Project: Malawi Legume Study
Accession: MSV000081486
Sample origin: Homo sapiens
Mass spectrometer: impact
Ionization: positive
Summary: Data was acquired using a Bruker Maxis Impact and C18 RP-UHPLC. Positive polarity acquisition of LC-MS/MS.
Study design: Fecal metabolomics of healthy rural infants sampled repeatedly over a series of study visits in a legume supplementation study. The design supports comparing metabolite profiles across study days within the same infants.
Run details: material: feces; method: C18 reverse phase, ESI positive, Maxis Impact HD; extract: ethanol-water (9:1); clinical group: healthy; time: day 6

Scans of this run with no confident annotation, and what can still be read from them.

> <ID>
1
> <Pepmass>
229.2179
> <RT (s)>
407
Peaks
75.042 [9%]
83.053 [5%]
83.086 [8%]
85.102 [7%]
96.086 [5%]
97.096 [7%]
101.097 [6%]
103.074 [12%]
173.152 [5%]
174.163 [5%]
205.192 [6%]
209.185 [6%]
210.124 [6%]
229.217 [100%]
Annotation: Ion formula C14H29O2+; adduct and structure open. A better scan would help confirm this.

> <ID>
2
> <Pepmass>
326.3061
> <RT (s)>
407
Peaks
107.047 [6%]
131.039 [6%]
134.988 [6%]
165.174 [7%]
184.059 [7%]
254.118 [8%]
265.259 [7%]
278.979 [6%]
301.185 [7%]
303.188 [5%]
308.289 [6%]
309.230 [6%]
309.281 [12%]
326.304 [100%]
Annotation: Ion formula C20H40NO2+; adduct and structure open.

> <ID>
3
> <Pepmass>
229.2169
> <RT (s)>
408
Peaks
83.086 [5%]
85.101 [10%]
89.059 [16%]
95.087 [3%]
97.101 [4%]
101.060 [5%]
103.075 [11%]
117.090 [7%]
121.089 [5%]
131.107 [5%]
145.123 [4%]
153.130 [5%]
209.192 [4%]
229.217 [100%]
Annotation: Ion C14H29O2+, likely [M+H]+ of C14H28O2; structure open. Likely class: Fatty Acyls. Confidence 0.95.
Peaks:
229.217: C14H29O2+ (precursor)
145.123: C8H17O2+ (C6H12 lost)
131.107: C7H15O2+ (C7H14 lost)
117.090: C6H13O2+
103.075: C5H11O2+
101.060: C5H9O2+
97.101: C7H13+
85.101: C6H13+
83.086: C6H11+

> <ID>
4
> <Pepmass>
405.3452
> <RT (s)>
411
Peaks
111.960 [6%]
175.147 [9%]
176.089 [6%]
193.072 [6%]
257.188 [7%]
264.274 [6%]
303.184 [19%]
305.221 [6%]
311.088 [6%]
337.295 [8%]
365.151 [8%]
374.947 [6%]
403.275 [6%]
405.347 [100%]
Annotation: Best ion formula, uncertain: C23H46N2NaO2+. This ion alone may not settle the call.

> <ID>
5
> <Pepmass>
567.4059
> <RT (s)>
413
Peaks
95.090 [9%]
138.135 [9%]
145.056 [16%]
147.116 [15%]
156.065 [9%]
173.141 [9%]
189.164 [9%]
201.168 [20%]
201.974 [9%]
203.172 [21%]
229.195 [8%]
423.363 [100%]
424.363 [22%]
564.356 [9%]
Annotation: Ion formula C36H55O5+; adduct and structure open. A better scan would help confirm this. Confidence 0.95.
Peaks:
423.363: C30H47O+
229.195: C17H25+
189.164: C14H21+
Structure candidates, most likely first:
Bevirimat, C=C(C)C1CCC2(C(=O)O)CCC3(C)C(CCC4C5(C)CCC(OC(=O)CC(C)(C)C(=O)O)C(C)(C)C5CCC43C)C12 as [M+H-H2O]+, p=6%
CC(C)C(O)CCC(C)C1CCC2C3C(OC(=O)c4ccccc4)CC4CC5(CCC4(C)C3CCC12C)OCCO5 as [M+H]+, p=5%
something else, p=89%

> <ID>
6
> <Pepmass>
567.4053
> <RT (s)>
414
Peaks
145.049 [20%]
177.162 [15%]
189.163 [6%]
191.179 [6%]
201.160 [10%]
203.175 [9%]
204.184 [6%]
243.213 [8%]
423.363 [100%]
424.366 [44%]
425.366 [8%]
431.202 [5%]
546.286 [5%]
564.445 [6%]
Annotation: Ion formula C36H55O5+; adduct and structure open. A better scan would help confirm this. Confidence 0.95.
Peaks:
423.363: C30H47O+
191.179: C14H23+
189.163: C14H21+
177.162: C13H21+
145.049: C6H9O4+
Structure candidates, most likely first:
Bevirimat, C=C(C)C1CCC2(C(=O)O)CCC3(C)C(CCC4C5(C)CCC(OC(=O)CC(C)(C)C(=O)O)C(C)(C)C5CCC43C)C12 as [M+H-H2O]+, p=6%
CC(C)C(O)CCC(C)C1CCC2C3C(OC(=O)c4ccccc4)CC4CC5(CCC4(C)C3CCC12C)OCCO5 as [M+H]+, p=4%
something else, p=90%

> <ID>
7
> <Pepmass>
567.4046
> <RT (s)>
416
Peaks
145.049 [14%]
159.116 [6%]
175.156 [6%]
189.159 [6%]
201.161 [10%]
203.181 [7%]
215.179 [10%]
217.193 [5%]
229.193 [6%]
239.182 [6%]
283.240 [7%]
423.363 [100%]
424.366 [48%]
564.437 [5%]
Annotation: Ion formula C36H55O5+; adduct and structure open. A better scan would help confirm this. Confidence 0.96.
Peaks:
423.363: C30H47O+
283.240: C21H31+
215.179: C16H23+
203.181: C15H23+
145.049: C6H9O4+
Structure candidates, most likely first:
Bevirimat, C=C(C)C1CCC2(C(=O)O)CCC3(C)C(CCC4C5(C)CCC(OC(=O)CC(C)(C)C(=O)O)C(C)(C)C5CCC43C)C12 as [M+H-H2O]+, p=6%
CC(C)C(O)CCC(C)C1CCC2C3C(OC(=O)c4ccccc4)CC4CC5(CCC4(C)C3CCC12C)OCCO5 as [M+H]+, p=5%
something else, p=89%

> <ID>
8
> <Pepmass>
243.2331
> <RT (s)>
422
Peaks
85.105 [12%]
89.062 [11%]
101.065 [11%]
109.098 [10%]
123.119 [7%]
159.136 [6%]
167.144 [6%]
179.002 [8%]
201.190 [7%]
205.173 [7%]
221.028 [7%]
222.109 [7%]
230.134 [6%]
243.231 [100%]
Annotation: Ion formula C15H31O2+; adduct and structure open. A better scan would help confirm this.

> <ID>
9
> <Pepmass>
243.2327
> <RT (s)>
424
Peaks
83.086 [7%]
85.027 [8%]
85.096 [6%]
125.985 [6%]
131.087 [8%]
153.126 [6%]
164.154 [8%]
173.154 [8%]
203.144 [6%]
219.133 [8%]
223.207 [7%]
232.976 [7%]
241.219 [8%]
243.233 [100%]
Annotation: Ion C15H31O2+, likely [M+H]+ of C15H30O2; structure open.

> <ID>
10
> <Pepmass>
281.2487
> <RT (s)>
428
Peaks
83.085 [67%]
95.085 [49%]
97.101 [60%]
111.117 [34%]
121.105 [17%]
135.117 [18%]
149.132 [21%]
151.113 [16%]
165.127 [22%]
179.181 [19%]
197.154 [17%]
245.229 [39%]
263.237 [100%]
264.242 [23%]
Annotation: Ion C18H33O2+, likely [M+H]+ of C18H32O2; structure open. Likely class: Fatty Acyls. Confidence 0.81.
Peaks:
263.237: C18H31O+ (H2O lost)
197.154: C12H21O2+ (C6H12 lost)
179.181: C13H23+
165.127: C11H17O+
151.113: C10H15O+
149.132: C11H17+
135.117: C10H15+
111.117: C8H15+
97.101: C7H13+
95.085: C7H11+
83.085: C6H11+

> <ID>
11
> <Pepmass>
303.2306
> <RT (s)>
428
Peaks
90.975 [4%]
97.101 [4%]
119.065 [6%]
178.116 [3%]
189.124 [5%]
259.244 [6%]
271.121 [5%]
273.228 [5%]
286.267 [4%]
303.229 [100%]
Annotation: Best ion formula, uncertain: C20H31O2+. A better scan would help confirm this.

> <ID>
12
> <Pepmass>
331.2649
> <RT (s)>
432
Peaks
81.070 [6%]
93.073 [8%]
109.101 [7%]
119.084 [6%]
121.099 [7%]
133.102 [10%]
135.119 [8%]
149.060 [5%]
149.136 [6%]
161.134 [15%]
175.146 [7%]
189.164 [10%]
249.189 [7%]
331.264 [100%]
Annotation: Ion formula C22H35O2+; adduct and structure open.

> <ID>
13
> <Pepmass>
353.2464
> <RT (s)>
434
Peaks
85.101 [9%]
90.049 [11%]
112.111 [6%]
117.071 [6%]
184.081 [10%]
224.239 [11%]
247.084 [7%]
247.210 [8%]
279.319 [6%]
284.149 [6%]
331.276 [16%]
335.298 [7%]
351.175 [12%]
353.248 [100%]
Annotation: Ion formula C22H34NaO2+; adduct and structure open. This ion alone may not settle the call.

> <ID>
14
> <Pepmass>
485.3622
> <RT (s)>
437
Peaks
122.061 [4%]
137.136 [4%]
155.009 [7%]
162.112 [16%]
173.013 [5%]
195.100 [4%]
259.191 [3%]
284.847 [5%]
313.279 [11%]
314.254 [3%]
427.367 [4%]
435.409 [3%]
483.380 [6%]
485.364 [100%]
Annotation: Best ion formula, uncertain: C31H49O4+. A better scan would help confirm this.

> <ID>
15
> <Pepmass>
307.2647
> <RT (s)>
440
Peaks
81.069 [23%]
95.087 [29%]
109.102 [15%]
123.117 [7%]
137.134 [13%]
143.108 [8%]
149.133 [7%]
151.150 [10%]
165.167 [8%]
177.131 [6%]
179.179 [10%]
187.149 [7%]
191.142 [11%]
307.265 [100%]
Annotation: Probably FA 20:3, C20H34O2, as [M+H]+. Confidence 0.81.
Peaks:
307.265: C20H35O2+ (precursor)
191.142: C13H19O+
179.179: C13H23+
149.133: C11H17+
137.134: C10H17+
123.117: C9H15+
109.102: C8H13+
95.087: C7H11+
81.069: C6H9+

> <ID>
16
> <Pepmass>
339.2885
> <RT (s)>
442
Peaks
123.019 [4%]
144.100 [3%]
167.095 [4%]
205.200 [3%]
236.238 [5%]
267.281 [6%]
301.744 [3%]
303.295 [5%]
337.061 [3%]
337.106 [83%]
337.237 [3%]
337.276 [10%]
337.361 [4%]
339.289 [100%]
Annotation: Best ion formula, uncertain: C21H39O3+. A better scan would help confirm this.

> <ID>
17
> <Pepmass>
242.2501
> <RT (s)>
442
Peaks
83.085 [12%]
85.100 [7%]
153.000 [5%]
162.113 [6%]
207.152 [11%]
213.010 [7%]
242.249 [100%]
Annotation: Best ion formula, uncertain: C15H32NO+. A better scan would help confirm this.

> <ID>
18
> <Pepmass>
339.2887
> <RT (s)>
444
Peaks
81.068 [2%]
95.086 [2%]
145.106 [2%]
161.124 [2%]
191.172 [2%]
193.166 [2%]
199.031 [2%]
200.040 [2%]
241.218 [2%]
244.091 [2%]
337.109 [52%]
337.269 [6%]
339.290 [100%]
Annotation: Best ion formula, uncertain: C21H39O3+. A better scan would help confirm this.

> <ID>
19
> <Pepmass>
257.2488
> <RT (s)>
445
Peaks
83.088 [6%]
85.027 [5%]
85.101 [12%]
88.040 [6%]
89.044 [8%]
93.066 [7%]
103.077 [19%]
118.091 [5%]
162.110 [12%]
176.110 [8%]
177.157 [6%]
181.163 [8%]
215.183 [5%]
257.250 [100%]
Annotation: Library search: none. No confident formula. Fragments with one fitting formula: 85.101 C6H13+.

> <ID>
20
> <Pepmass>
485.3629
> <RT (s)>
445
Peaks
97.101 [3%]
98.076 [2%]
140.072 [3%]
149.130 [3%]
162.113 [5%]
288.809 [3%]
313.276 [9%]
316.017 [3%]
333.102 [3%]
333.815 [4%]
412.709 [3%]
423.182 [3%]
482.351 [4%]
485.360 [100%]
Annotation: Best ion formula, uncertain: C31H49O4+. A better scan would help confirm this.

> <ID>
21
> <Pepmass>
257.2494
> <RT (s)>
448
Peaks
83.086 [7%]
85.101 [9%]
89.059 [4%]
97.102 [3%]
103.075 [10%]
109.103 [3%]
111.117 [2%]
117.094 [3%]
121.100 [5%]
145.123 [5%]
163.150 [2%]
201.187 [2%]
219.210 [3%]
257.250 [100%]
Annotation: Probably FA 16:0, C16H32O2, as [M+H]+. Confidence 0.81.
Peaks:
257.250: C16H33O2+ (precursor)
145.123: C8H17O2+
111.117: C8H15+
103.075: C5H11O2+
97.102: C7H13+
85.101: C6H13+
83.086: C6H11+

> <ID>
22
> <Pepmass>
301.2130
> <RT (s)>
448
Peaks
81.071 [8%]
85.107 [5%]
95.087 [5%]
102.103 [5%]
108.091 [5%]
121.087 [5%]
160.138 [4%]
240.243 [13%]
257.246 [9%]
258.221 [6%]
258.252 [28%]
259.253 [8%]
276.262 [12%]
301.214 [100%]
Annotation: Best ion formula, uncertain: C18H30NaO2+. This ion alone may not settle the call.

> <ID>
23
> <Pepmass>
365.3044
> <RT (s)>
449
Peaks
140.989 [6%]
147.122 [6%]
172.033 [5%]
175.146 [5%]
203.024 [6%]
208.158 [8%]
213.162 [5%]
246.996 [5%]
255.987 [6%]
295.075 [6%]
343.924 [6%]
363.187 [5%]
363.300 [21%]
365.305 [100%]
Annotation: Best ion formula, uncertain: C23H41O3+. A better scan would help confirm this.

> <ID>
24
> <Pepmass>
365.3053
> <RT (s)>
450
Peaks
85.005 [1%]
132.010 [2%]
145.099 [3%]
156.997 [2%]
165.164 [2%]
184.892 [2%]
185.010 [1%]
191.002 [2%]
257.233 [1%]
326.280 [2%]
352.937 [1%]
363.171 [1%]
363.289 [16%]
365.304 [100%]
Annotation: Best ion formula, uncertain: C23H41O3+.

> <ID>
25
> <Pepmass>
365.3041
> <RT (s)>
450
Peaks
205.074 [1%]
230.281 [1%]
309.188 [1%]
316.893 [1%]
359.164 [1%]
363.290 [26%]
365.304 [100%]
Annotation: Best ion formula, uncertain: C23H41O3+. A better scan would help confirm this.

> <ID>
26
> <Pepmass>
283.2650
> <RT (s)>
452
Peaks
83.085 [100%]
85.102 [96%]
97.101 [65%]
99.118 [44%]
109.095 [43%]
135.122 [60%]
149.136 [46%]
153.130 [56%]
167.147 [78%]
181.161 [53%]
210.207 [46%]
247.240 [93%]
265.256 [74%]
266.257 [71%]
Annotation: Best ion formula, uncertain: C18H35O2+. Some main peaks are unassigned, so the spectrum may be mixed.

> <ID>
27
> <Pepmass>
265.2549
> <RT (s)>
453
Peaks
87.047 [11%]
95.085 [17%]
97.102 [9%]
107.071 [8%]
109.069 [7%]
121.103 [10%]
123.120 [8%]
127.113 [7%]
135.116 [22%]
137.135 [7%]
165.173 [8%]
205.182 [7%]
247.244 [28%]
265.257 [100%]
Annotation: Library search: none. No confident formula. Mass differences fit H2O to 247.244. Fragments with one fitting formula: 127.113 C8H15O+, 97.102 C7H13+.

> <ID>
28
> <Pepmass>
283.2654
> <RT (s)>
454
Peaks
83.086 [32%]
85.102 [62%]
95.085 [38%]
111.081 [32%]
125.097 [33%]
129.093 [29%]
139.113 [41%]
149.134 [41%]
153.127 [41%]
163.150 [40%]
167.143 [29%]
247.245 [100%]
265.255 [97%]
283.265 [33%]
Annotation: Ion formula C18H35O2+; adduct and structure open. Confidence 1.00.
Peaks:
283.265: C18H35O2+ (precursor)
167.143: C11H19O+
153.127: C10H17O+
149.134: C11H17+
125.097: C8H13O+
111.081: C7H11O+
95.085: C7H11+
85.102: C6H13+
83.086: C6H11+

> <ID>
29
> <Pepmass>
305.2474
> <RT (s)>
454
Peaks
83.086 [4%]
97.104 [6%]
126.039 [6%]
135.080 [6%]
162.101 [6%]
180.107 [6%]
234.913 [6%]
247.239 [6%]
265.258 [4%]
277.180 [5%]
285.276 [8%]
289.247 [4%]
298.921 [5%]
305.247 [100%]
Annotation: Best ion formula, uncertain: C20H33O2+. A better scan would help confirm this.
